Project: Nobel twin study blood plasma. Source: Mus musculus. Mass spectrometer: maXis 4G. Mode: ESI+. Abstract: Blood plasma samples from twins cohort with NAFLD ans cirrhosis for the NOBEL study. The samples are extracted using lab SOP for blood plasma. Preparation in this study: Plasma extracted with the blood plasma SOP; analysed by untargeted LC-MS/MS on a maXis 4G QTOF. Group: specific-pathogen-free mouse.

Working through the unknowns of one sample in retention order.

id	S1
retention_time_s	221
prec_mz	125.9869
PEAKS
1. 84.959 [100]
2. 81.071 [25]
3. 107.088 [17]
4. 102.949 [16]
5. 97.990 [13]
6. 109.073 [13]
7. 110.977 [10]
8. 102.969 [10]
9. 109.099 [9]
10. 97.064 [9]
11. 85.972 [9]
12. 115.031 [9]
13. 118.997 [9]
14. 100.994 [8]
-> Likely inorganic or metal-containing ion. A better scan would help confirm this. (p = 0.72)

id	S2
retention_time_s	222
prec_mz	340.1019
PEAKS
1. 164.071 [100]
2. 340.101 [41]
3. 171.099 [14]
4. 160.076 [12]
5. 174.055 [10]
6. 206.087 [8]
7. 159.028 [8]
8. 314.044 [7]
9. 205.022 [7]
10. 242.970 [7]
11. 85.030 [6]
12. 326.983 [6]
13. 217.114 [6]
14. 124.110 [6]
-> C15H18NO8+; most likely C15H17NO8 as [M+H]+. No structure assigned. (p = 0.80).
Peak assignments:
  85.030 C4H5O2+
  160.076 C10H10NO+
  164.071 C9H10NO2+
  174.055 C10H8NO2+
  340.101 precursor

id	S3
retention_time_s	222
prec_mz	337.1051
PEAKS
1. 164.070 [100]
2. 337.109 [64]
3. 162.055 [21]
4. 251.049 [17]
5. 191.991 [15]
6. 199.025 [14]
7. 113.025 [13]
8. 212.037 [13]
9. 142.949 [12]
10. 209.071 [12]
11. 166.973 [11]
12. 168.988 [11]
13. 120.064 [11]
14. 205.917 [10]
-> Low-mass fragments fit 113.025 C5H5O3+.

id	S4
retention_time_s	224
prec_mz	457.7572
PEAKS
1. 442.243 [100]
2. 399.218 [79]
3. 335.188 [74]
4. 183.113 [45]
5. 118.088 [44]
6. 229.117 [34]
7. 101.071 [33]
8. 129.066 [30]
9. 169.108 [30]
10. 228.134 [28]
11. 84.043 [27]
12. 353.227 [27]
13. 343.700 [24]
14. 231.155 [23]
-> Low-mass fragments fit 129.066 C5H9N2O2+, 118.088 C5H12NO2+, 101.071 C4H9N2O+.

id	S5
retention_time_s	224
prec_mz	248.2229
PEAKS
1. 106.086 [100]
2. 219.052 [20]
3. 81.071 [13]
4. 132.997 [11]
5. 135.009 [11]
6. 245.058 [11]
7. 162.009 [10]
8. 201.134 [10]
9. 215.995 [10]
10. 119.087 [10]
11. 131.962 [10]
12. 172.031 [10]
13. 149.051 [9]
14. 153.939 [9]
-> Low-mass fragments fit 106.086 C4H12NO2+.

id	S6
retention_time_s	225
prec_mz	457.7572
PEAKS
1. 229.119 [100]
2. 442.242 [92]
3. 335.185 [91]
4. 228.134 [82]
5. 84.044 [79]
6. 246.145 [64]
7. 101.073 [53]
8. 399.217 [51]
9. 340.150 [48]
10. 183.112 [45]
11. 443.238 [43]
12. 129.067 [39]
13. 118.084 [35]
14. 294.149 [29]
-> Low-mass fragments fit 84.044 C4H6NO+. Possible markers: 84.044 (glutamate or glutamine fragment).

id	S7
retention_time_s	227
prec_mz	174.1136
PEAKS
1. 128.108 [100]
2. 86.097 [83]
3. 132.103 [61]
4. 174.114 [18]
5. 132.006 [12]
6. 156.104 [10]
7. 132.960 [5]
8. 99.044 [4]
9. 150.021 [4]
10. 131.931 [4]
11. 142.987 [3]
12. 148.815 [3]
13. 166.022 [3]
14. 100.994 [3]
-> Tentatively N-acetyl-l-leucine, CC(=O)NC(CC(C)C)C(=O)O or a related isomer (C8H15NO3, [M+H]+). Likely class: Carboxylic acids and derivatives. (p = 0.57).
Structure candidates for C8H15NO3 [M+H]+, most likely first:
  N-acetyl-l-leucine, CC(=O)NC(CC(C)C)C(=O)O (57%)
  N-acetyl-d-norleucine, CCCCC(NC(C)=O)C(=O)O (3%)
  something else (40%)
Peak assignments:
  86.097 C5H12N+ loss of C3H4O3
  99.044 C5H7O2+ loss of C3H9NO
  128.108 C7H14NO+ loss of CH2O2
  132.103 C6H14NO2+ loss of C2H2O
  174.114 precursor

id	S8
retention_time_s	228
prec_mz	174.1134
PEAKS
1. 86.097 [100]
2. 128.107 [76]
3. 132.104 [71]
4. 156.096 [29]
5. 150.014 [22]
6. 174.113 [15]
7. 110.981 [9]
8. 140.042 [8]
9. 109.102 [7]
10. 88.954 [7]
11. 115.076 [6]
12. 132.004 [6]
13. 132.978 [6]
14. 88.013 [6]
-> Tentatively N-acetyl-l-leucine, CC(=O)NC(CC(C)C)C(=O)O or a related isomer (C8H15NO3, [M+H]+). Likely class: Carboxylic acids and derivatives. A better scan would help confirm this. (p = 0.54).
Structure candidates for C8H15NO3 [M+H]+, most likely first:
  N-acetyl-l-leucine, CC(=O)NC(CC(C)C)C(=O)O (54%)
  N-acetyl-d-norleucine, CCCCC(NC(C)=O)C(=O)O (3%)
  something else (43%)
Peak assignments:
  86.097 C5H12N+ loss of C3H4O3
  115.076 C6H11O2+ loss of C2H5NO
  128.107 C7H14NO+ loss of CH2O2
  174.113 precursor
